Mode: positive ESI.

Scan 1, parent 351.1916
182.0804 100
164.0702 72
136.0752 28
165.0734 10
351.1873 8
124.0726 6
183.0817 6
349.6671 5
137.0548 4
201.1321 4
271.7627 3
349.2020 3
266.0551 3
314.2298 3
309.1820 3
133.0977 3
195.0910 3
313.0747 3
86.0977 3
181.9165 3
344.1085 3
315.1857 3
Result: Likely formula C18H26N2O5 ([M+H]+, ion C18H27N2O5+). A better scan would help confirm this. Estimated probability 0.73. Observed at 3.4 min.
Assigned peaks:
  136.0752 C8H10NO+
  137.0548 C3H9N2O4+
  164.0702 C9H10NO2+
  182.0804 C9H12NO3+
  351.1873 C18H27N2O5+ (precursor)

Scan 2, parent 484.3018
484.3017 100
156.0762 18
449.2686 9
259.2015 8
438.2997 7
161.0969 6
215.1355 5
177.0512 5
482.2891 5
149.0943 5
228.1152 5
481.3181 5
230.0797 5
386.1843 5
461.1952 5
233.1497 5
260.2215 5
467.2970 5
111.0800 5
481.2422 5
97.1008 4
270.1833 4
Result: Low-mass fragments fit 111.0800 C7H11O+, 97.1008 C7H13+. Formula: undetermined. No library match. Observed at 3.4 min.

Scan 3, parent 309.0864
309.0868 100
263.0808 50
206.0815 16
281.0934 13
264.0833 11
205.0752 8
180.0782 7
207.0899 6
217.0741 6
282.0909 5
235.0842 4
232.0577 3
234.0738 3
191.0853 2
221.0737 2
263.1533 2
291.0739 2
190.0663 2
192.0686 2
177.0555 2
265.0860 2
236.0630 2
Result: Likely formula C17H12N2O4 ([M+H]+, ion C17H13N2O4+). A better scan would help confirm this. Estimated probability 0.92. Observed at 3.5 min.
Candidates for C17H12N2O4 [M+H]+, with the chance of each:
  Flazin, O=C(O)c1cc2c([nH]c3ccccc32)c(-c2ccc(CO)o2)n1 47%
  O=C1c2ncccc2-c2[nH]c(=O)c3cc(CO)c(CO)cc3c21 3%
  something else 50%
Assigned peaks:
  191.0853 C15H11+
  205.0752 C14H9N2+
  207.0899 C14H11N2+
  217.0741 C15H9N2+ (loss of C2H4O4)
  235.0842 C15H11N2O+ (loss of C2H2O3)
  263.0808 C16H11N2O2+ (loss of CH2O2)
  291.0739 C17H11N2O3+ (loss of H2O)
  309.0868 C17H13N2O4+ (precursor)

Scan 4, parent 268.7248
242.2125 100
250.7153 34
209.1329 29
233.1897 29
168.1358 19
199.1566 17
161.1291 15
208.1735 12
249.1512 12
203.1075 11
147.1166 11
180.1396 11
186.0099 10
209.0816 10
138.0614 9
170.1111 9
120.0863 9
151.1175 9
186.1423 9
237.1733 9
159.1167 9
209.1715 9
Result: Formula: undetermined. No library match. Observed at 3.5 min.

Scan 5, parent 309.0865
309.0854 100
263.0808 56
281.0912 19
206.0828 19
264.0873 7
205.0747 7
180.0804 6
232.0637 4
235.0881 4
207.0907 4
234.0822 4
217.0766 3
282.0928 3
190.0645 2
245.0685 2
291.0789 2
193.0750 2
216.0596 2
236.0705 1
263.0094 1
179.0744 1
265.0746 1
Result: [M+H]+ of C17H12N2O4, probably Flazin, O=C(O)c1cc2c([nH]c3ccccc32)c(-c2ccc(CO)o2)n1. Class: Harmala alkaloids. Estimated probability 0.79. Observed at 3.6 min.
Candidates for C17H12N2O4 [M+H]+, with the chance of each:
  Flazin, O=C(O)c1cc2c([nH]c3ccccc32)c(-c2ccc(CO)o2)n1 79%
  something else 21%
Assigned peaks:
  180.0804 C13H10N+
  190.0645 C14H8N+
  205.0747 C14H9N2+
  206.0828 C14H10N2+•
  207.0907 C14H11N2+
  245.0685 C16H9N2O+ (loss of CH2O2 + H2O)
  263.0808 C16H11N2O2+ (loss of CH2O2)
  264.0873 C16H12N2O2+•
  281.0912 C16H13N2O3+ (loss of CO)
  309.0854 C17H13N2O4+ (precursor)

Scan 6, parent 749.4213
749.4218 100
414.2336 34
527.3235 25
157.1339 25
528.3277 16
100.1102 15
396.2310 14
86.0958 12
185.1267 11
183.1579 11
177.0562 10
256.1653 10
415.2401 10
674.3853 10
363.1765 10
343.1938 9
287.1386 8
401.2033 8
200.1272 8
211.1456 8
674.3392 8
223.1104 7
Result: Losses from the precursor: C2H5NO2 to 674.3853. Low-mass fragments fit 86.0958 C5H12N+. Possible markers: 86.0958 (leucine or isoleucine immonium). Formula: undetermined. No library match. Observed at 3.6 min.

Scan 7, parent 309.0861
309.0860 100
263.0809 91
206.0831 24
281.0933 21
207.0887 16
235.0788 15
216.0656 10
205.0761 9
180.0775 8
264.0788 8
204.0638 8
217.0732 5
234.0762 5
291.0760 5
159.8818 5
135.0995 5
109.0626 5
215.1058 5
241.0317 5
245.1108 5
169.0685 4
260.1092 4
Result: [M+H]+ of C17H12N2O4, probably Flazin, O=C(O)c1cc2c([nH]c3ccccc32)c(-c2ccc(CO)o2)n1. Class: Harmala alkaloids. Estimated probability 0.76. Observed at 3.6 min.
Candidates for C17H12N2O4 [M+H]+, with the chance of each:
  Flazin, O=C(O)c1cc2c([nH]c3ccccc32)c(-c2ccc(CO)o2)n1 76%
  something else 24%
Assigned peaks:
  204.0638 C11H10NO3+
  205.0761 C14H9N2+
  206.0831 C14H10N2+•
  216.0656 C12H10NO3+ (loss of C5H3NO)
  263.0809 C16H11N2O2+ (loss of CH2O2)
  291.0760 C17H11N2O3+ (loss of H2O)
  309.0860 C17H13N2O4+ (precursor)

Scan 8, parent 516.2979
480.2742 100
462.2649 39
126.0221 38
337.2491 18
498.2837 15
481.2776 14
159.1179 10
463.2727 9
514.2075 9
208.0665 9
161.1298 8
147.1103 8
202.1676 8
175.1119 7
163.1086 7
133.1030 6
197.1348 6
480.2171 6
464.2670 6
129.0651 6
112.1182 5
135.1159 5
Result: Composition C26H46NO7S+; not identified further. A better scan would help confirm this. Estimated probability 0.98. Observed at 3.6 min.
Candidates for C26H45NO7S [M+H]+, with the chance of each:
  taurohyocholic acid, CC(CCC(=O)NCCS(=O)(=O)O)C1CCC2C3C(O)C(O)C4CC(O)CCC4(C)C3CCC12C 13%
  CC(CCC(=O)NCCS(=O)(=O)O)C1CCC2C3(O)CCC4CC(O)CCC4(C)C3CC(O)C12C 6%
  CC(CCC(=O)NCCS(=O)(=O)O)C1CCC2C3C(O)CC4CC(O)CCC4(C)C3(O)CCC12C 3%
  something else 78%
Assigned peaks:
  126.0221 C2H8NO3S+
  133.1030 C7H17S+
  135.1159 C10H15+
  197.1348 C12H21S+
  462.2649 C26H40NO4S+ (loss of 3 H2O)
  480.2742 C26H42NO5S+ (loss of 2 H2O)
  498.2837 C26H44NO6S+ (loss of H2O)

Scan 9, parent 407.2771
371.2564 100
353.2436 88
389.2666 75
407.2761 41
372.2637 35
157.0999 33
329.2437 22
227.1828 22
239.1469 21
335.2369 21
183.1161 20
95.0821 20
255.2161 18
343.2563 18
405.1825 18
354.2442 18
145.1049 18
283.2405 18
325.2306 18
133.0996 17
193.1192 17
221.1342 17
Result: Composition C24H39O5+; not identified further. Observed at 3.6 min.

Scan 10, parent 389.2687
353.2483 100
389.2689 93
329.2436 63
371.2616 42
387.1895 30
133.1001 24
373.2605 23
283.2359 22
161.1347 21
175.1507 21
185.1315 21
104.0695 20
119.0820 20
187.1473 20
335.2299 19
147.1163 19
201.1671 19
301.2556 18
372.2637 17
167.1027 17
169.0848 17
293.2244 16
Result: Best ion formula, uncertain: C24H37O4+. Some main peaks are unassigned, so the spectrum may be mixed. Observed at 3.6 min.

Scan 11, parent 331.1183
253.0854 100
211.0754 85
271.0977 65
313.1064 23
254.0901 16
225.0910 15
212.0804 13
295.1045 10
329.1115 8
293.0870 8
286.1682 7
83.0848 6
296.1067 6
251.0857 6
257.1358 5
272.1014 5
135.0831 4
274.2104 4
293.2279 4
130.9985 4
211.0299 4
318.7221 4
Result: Composition C18H19O6+; not identified further. A better scan would help confirm this. Estimated probability 0.95. Observed at 3.6 min.
Assigned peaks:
  83.0848 C6H11+
  211.0754 C14H11O2+
  225.0910 C15H13O2+
  253.0854 C16H13O3+ (loss of C2H6O3)
  313.1064 C18H17O5+ (loss of H2O)

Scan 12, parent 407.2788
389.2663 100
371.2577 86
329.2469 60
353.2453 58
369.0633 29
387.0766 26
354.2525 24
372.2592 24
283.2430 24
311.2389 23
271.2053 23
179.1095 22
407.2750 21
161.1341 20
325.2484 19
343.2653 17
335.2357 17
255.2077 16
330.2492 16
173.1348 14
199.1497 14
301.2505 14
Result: Likely formula C24H38O5 ([M+H]+, ion C24H39O5+). Estimated probability 0.71. Observed at 3.6 min.
Candidates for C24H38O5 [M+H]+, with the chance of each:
  3alpha,12beta-Dihydroxy-11-oxo-5beta-cholan-24-oic Acid, CC(CCC(=O)O)C1CCC2C3CCC4CC(O)CCC4(C)C3C(=O)C(O)C12C 5%
  3alpha,9alpha-Dihydroxy-11-oxo-5beta-cholan-24-oic Acid, CC(CCC(=O)O)C1CCC2C3CCC4CC(O)CCC4(C)C3(O)C(=O)CC12C 3%
  CC1CC(=O)C(C)(CCC(=O)O)C2CCC3(C)C(C(C)CCC(=O)O)CCC3C12 3%
  something else 89%
Assigned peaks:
  271.2053 C19H27O+
  301.2505 C21H33O+
  329.2469 C22H33O2+ (loss of C2H6O3)
  335.2357 C24H31O+ (loss of H8O4)
  353.2453 C24H33O2+ (loss of 3 H2O)
  354.2525 C24H34O2+•
  371.2577 C24H35O3+ (loss of 2 H2O)
  389.2663 C24H37O4+ (loss of H2O)
  407.2750 C24H39O5+ (precursor)

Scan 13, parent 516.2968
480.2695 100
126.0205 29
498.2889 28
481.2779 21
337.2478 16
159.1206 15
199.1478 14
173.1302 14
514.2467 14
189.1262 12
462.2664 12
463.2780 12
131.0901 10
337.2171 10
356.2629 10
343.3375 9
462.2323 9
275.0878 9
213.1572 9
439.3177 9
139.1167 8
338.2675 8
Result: Composition C26H46NO7S+; not identified further. Observed at 3.7 min.

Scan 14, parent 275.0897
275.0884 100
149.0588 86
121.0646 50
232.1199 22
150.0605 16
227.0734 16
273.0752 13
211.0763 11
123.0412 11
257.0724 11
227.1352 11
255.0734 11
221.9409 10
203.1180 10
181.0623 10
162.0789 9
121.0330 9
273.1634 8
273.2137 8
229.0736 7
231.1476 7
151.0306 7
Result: Composition C15H15O5+; not identified further. A better scan would help confirm this. Observed at 3.7 min.

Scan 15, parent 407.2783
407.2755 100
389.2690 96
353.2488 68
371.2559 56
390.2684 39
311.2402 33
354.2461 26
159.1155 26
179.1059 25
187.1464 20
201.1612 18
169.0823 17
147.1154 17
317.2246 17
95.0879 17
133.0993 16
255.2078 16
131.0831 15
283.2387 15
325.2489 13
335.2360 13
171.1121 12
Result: Likely formula C24H38O5 ([M+H]+, ion C24H39O5+). Observed at 3.7 min.

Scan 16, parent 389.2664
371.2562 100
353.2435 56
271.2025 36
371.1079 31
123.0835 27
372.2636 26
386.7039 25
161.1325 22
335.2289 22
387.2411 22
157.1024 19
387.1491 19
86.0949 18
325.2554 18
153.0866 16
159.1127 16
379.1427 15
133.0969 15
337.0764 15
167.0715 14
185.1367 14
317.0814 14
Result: Losses from the precursor: H2O to 371.2562, 2 H2O to 353.2435. Low-mass fragments fit 161.1325 C12H17+. Formula: undetermined. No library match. Observed at 3.7 min.

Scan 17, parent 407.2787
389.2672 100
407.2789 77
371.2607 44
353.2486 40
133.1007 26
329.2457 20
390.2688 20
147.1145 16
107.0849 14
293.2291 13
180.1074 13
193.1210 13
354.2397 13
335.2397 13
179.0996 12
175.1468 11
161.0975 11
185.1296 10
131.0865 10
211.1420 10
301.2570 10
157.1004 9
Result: Likely formula C24H38O5 ([M+H]+, ion C24H39O5+). Observed at 3.7 min.

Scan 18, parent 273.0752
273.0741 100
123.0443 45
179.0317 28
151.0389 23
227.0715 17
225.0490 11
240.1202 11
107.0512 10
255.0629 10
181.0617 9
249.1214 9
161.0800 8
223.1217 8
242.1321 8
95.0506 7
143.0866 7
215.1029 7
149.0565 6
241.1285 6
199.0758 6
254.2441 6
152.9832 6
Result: Composition C15H13O5+; not identified further. Observed at 3.7 min.

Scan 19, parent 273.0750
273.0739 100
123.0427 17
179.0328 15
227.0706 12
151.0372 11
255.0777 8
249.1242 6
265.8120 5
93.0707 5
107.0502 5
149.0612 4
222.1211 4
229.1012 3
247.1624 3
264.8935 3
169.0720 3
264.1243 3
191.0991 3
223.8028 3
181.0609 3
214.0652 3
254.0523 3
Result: Composition C15H13O5+; not identified further. Observed at 3.8 min.

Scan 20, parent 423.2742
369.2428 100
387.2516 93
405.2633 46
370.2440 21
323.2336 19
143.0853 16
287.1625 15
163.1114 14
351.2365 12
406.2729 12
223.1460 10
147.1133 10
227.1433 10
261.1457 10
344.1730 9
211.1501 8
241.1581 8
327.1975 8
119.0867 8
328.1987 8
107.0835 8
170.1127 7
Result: Composition C24H39O6+; not identified further. A better scan would help confirm this. Observed at 3.8 min.

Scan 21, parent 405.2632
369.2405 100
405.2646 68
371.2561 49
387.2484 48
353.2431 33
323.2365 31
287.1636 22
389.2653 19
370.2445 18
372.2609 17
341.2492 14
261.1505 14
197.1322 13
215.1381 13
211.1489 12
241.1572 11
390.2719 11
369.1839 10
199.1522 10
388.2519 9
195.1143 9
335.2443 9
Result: Losses from the precursor: 2 H2O to 369.2405. Formula: undetermined. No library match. Observed at 3.8 min.

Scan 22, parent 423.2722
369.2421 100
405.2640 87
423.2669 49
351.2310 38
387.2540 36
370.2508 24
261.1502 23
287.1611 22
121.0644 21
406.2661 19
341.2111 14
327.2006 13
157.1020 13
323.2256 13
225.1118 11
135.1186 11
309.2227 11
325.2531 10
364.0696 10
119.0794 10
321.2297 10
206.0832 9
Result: Likely formula C24H38O6 ([M+H]+, ion C24H39O6+). Observed at 3.8 min.

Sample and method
Organism: Mus musculus
MS platform: maXis
Study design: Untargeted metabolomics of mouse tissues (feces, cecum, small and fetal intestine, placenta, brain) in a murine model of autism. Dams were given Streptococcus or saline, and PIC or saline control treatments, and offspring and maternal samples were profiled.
Material: feces
Treatment: control with PIC
Dataset: CalTech murine model autism study
Tags: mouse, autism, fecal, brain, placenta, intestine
